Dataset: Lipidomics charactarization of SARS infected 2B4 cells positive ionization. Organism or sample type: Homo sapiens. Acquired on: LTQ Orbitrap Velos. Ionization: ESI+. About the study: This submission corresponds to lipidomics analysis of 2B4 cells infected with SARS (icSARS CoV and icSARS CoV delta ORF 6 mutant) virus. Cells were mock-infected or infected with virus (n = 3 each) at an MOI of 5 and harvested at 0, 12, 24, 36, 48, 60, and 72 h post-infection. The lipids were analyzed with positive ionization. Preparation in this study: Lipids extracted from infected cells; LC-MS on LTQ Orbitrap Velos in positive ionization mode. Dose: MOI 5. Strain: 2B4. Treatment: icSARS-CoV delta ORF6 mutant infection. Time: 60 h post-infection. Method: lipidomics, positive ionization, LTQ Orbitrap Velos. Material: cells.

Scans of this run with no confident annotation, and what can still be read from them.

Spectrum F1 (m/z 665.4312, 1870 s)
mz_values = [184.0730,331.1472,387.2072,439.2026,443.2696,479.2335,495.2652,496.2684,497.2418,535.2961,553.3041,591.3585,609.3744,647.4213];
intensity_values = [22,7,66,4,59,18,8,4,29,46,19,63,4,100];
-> Losses from the precursor: H2O to 647.4213. Formula candidates: C43H57N2O4+, score 0.20. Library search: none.

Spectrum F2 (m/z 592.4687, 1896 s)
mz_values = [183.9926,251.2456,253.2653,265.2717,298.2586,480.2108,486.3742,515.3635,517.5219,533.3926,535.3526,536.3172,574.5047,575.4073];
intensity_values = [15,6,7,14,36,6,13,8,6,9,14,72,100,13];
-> Composition C32H67NO6P+; not identified further. A better scan would help confirm this.

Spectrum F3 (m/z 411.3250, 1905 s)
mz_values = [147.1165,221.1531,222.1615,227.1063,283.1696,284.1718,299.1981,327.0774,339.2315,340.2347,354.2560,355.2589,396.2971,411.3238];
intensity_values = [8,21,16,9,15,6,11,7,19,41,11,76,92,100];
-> Tentative composition C28H43O2+.

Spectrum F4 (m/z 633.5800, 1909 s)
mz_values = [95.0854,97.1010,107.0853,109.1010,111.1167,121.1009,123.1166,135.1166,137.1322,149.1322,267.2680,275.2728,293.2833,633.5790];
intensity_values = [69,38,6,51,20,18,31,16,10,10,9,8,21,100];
ann = ["C7H11+","C7H13+","C8H11+","C8H13+","C8H15+","C9H13+","C9H15+","C10H15+","C10H17+","C11H17+","C18H35O+","C20H35+","C20H37O+","precursor"]
-> Tentative composition C41H77O4+.

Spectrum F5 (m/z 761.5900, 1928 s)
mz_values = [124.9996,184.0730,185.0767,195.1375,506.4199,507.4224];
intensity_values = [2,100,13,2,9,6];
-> Tentatively the lipid PC 34:1 (C42H82NO8P, [M+H]+). The selected precursor is its M+1 isotope peak.

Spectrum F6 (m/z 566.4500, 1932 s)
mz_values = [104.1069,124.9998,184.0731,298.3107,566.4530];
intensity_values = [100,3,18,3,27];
ann = ["C5H14NO+","","C5H15NO4P+","","precursor"]
-> Tentatively the lipid LPC O-22:0 (C30H64NO6P, [M+H]+). A better scan would help confirm this.

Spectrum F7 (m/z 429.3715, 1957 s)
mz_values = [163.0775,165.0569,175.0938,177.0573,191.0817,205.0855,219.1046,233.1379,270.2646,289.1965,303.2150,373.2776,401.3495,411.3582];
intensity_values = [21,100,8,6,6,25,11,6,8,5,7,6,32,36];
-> Tentative composition C29H49O2+. A better scan would help confirm this. Some main peaks are unassigned, so the spectrum may be mixed.

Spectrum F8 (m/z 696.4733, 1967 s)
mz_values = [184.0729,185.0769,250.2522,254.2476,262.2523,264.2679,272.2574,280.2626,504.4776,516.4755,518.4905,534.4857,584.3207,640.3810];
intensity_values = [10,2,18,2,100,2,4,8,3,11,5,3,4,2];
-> Formula candidates: C42H67NO5P+, score 0.08. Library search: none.

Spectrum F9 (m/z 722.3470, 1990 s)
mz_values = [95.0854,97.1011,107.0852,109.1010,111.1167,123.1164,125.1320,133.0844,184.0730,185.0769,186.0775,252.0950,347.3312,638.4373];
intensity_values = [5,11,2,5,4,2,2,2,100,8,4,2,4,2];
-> By mass alone: 109.1010 C8H13+, 97.1011 C7H13+, 95.0854 C7H11+. Formula: undetermined. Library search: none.

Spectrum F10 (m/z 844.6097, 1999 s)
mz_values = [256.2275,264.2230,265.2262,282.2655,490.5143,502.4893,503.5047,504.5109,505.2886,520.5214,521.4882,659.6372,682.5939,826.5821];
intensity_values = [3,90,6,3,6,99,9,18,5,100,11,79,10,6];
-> Composition C46H86NO12+; not identified further. A better scan would help confirm this.

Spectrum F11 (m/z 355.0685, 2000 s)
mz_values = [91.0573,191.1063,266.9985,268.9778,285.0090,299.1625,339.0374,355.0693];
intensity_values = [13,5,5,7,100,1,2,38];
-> Reads as siloxane background ion.

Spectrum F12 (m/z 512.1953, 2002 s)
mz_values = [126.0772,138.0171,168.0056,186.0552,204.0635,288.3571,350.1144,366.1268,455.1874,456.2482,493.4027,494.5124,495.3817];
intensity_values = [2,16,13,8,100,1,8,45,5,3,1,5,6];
ann = ["","","C7H4O5+•","C11H8NO2+","","","","","","","","",""]
-> [M+H-H2O]+ of C20H35NO15; a weak lead is globo-H, CC(=O)NC1C(O)OC(CO)C(O)C1OC1OC(CO)C(O)C(O)C1OC1OC(C)C(O)C(O)C1O or something close to it. Class: Organooxygen compounds. A better scan would help confirm this.
Candidates for C20H35NO15 [M+H-H2O]+, with the chance of each: globo-H, CC(=O)NC1C(O)OC(CO)C(O)C1OC1OC(CO)C(O)C(O)C1OC1OC(C)C(O)C(O)C1O, p=28%; Glycan Le-X Trisaccharide, CC(=O)NC1C(O)OC(CO)C(OC2OC(CO)C(O)C(O)C2O)C1OC1OC(C)C(O)C(O)C1O, p=7%; Glycan Le-A Trisaccharide, CC(=O)NC1C(O)OC(CO)C(OC2OC(C)C(O)C(O)C2O)C1OC1OC(CO)C(O)C(O)C1O, p=5%; none of these, p=60%

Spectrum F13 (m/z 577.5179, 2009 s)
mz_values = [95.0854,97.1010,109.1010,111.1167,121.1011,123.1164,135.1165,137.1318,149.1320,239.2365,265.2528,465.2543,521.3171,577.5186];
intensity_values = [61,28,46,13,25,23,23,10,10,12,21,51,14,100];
ann = ["C7H11+","C7H13+","C8H13+","C8H15+","C9H13+","C9H15+","C10H15+","C10H17+","C11H17+","C16H31O+","C18H33O+","","","precursor"]
-> Ion C37H69O4+, likely [M+H-H2O]+ of C37H70O5; structure open. Class: Glycerolipids.

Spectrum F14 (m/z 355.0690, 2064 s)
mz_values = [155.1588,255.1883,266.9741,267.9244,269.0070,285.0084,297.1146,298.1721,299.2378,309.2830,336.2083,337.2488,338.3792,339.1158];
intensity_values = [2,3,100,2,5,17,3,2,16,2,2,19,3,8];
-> Reads as siloxane background ion. A better scan would help confirm this.

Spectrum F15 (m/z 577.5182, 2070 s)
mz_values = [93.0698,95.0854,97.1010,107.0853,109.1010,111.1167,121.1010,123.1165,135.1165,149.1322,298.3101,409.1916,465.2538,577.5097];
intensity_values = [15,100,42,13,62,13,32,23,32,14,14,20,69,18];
ann = ["C7H9+","C7H11+","C7H13+","C8H11+","C8H13+","C8H15+","C9H13+","C9H15+","C10H15+","C11H17+","","","",""]
-> Tentative composition C37H69O4+.
